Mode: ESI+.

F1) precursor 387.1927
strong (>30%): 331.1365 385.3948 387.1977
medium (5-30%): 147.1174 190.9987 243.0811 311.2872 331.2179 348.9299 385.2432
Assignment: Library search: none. No confident formula. Small ions: 147.1174 C11H15+. Retention 6.0 min.

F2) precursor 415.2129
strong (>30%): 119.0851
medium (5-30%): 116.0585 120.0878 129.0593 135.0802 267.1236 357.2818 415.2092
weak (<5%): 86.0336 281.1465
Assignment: C24H31O6+; most likely C24H30O6 as [M+H]+. No structure assigned. Retention 5.8 min.
Structure candidates for C24H30O6 [M+H]+, most likely first: Austinoneol, C=C1C2(C)CC3=C(C)C4(C=CC(=O)OC4(C)C)CCC3(C)C1(C(=O)OC)C(=O)C2O, p=0.14; CCc1ccc(C2OC3COC(c4ccc(CC)cc4)OC3C(C(O)CO)O2)cc1, p=0.03; not listed, p=0.83
Annotated peaks: 119.0851 C9H11+; 135.0802 C9H11O+; 267.1236 C14H19O5+; 415.2092 C24H31O6+ (precursor)

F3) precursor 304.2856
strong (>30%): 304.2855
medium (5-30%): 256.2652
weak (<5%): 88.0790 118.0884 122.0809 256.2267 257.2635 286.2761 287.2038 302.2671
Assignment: Best ion formula, uncertain: C17H38NO3+. This scan alone may not settle the call. Retention 5.9 min.

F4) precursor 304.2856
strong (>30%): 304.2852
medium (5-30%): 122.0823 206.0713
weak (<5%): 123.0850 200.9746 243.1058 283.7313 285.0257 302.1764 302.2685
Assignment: Best ion formula, uncertain: C17H38NO3+. This scan alone may not settle the call. Retention 5.7 min.

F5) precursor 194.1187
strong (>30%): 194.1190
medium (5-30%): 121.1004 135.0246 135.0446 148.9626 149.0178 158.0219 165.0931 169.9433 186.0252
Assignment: Best ion formula, uncertain: C11H16NO2+. This scan alone may not settle the call. Retention 5.7 min.

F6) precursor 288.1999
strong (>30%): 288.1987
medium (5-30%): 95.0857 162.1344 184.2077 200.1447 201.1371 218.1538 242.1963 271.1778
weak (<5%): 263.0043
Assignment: Best ion formula, uncertain: C15H30NO2S+. This scan alone may not settle the call. Retention 6.1 min.

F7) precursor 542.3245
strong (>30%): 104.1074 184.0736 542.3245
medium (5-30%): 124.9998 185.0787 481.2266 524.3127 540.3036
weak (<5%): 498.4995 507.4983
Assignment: Tentatively the lipid LPC 20:5 (C28H48NO7P, [M+H]+). This scan alone may not settle the call. Retention 6.5 min.
Annotated peaks: 104.1074 C5H14NO+; 124.9998 C2H6O4P+; 184.0736 C5H15NO4P+; 524.3127 C28H47NO6P+ loss of H2O; 542.3245 C28H49NO7P+ (precursor)

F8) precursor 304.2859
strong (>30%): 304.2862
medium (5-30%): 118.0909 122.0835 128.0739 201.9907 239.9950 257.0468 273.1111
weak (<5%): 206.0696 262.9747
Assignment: Best ion formula, uncertain: C17H38NO3+. This scan alone may not settle the call. Retention 5.7 min.

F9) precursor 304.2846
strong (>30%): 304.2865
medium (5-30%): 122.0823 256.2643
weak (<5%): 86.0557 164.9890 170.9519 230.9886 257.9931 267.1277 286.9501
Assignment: Best ion formula, uncertain: C17H38NO3+. This scan alone may not settle the call. Retention 5.7 min.

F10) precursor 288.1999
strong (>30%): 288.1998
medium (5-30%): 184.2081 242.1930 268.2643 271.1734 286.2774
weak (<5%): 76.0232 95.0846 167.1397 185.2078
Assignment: Best ion formula, uncertain: C15H30NO2S+. Retention 6.2 min.

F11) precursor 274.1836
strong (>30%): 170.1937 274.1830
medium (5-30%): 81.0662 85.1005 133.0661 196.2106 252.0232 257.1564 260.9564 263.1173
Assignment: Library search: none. No confident formula. Losses from the precursor: NH3 to 257.1564. Small ions: 85.1005 C6H13+. Retention 5.6 min.

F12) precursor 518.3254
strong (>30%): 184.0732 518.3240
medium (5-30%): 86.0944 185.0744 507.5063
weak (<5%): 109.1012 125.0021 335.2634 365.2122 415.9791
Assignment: Tentatively the lipid LPC 18:3 (C26H48NO7P, [M+H]+). This scan alone may not settle the call. Retention 6.3 min.
Annotated peaks: 184.0732 C5H15NO4P+; 518.3240 C26H49NO7P+ (precursor)

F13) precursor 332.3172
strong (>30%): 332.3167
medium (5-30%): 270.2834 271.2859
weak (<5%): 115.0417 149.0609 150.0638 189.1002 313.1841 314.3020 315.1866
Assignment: Best ion formula, uncertain: C19H42NO3+. This scan alone may not settle the call. Retention 5.8 min.

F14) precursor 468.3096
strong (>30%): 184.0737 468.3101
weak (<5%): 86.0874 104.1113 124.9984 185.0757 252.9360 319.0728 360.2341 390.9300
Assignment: Best ion formula, uncertain: C22H47NO7P+. This scan alone may not settle the call. Retention 6.2 min.
Annotated peaks: 184.0737 C5H15NO4P+

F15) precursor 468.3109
strong (>30%): 184.0730 468.3061
medium (5-30%): 185.0821 466.1394
weak (<5%): 83.0232 99.0644 149.1321 349.2981 358.0814 450.2901
Assignment: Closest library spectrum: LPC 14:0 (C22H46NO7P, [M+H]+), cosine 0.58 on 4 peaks; too weak to name it. No confident formula. Retention 6.2 min.

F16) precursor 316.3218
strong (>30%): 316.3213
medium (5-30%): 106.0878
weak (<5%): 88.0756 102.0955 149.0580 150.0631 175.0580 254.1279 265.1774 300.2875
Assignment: Best ion formula, uncertain: C19H42NO2+. Retention 6.3 min.

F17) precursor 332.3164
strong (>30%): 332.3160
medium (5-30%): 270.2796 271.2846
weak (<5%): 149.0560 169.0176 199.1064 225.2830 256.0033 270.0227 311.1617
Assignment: The ion is C19H42NO3+. Retention 5.9 min.

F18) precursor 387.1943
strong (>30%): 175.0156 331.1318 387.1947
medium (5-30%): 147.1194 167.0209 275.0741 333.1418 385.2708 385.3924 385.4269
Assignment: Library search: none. No confident formula. Losses from the precursor: C4H8 to 331.1318. Retention 6.0 min.

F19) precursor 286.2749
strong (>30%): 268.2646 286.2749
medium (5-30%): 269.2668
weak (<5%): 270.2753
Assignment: C17H36NO2+; most likely C17H35NO2 as [M+H]+. No structure assigned. This scan alone may not settle the call. Retention 6.0 min.
Annotated peaks: 268.2646 C17H34NO+ loss of H2O; 286.2749 C17H36NO2+ (precursor)

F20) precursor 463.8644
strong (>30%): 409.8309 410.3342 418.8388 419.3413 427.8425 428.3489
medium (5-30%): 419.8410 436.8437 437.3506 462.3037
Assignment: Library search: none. No confident formula. Losses from the precursor: 2 H2O to 427.8425, 3 H2O to 409.8309. Retention 5.7 min.

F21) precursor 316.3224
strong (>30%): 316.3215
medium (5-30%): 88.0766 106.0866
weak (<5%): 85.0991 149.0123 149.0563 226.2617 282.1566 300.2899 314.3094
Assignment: Best ion formula, uncertain: C19H42NO2+. Retention 6.3 min.

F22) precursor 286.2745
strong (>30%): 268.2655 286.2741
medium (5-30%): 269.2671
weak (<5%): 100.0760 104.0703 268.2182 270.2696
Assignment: The ion is C17H36NO2+. This scan alone may not settle the call. Retention 6.0 min.

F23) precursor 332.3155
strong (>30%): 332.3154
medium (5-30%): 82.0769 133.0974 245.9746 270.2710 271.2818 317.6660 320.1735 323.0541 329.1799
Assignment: Best ion formula, uncertain: C19H42NO3+. This scan alone may not settle the call. Retention 5.8 min.

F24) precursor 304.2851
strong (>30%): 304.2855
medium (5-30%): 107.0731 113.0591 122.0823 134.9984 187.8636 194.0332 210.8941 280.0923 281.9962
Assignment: Best ion formula, uncertain: C17H38NO3+. This scan alone may not settle the call. Retention 5.7 min.

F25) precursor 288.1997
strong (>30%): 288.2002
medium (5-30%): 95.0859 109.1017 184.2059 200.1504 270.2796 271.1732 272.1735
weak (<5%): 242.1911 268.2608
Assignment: Best ion formula, uncertain: C15H30NO2S+. Retention 6.1 min.

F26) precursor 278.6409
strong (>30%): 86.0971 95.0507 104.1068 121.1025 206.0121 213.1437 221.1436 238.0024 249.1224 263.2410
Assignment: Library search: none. No confident formula. Retention 6.5 min.

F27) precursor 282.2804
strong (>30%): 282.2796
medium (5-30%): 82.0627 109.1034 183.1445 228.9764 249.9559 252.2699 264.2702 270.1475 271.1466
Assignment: Best ion formula, uncertain: C18H36NO+. Retention 6.6 min.

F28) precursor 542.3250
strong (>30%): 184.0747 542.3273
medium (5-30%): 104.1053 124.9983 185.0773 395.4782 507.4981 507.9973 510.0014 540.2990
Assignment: The ion is C28H49NO7P+. Retention 6.6 min.

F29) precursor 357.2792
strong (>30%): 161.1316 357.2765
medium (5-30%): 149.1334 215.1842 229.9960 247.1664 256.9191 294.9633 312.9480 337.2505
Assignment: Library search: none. No confident formula. Small ions: 149.1334 C11H17+. Retention 5.5 min.

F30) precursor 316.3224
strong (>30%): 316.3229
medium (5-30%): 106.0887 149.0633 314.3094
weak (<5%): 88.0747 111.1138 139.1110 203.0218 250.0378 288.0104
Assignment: Best ion formula, uncertain: C19H42NO2+. This scan alone may not settle the call. Retention 6.5 min.

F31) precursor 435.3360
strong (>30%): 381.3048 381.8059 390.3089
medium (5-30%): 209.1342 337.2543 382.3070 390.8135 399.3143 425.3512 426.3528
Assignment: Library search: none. No confident formula. Losses from the precursor: 2 H2O to 399.3143, 3 H2O to 381.3048. Retention 6.6 min.

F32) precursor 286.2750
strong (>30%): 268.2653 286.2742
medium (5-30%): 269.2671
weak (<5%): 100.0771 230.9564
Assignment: The ion is C17H36NO2+. This scan alone may not settle the call. Retention 5.9 min.

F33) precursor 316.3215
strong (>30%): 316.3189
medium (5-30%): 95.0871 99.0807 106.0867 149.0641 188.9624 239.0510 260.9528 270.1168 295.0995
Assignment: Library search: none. No confident formula. Small ions: 106.0867 C4H12NO2+, 99.0807 C6H11O+. Retention 6.2 min.

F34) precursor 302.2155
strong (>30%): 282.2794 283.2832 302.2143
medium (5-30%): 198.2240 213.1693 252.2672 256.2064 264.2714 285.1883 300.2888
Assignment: Best ion formula, uncertain: C16H32NO2S+. This scan alone may not settle the call. Retention 6.6 min.

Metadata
Sample origin: Mus musculus
Mass spectrometer: Bruker impact HD (Q-TOF)
Preparation in this study: Untargeted LC-MS/MS on a Bruker impact HD Q-TOF of extracts from maternal and fetal tissues, serum, urine, feces and cecal content.
Run details: time: embryonic day 17.5; material: maternal small intestine
Dataset: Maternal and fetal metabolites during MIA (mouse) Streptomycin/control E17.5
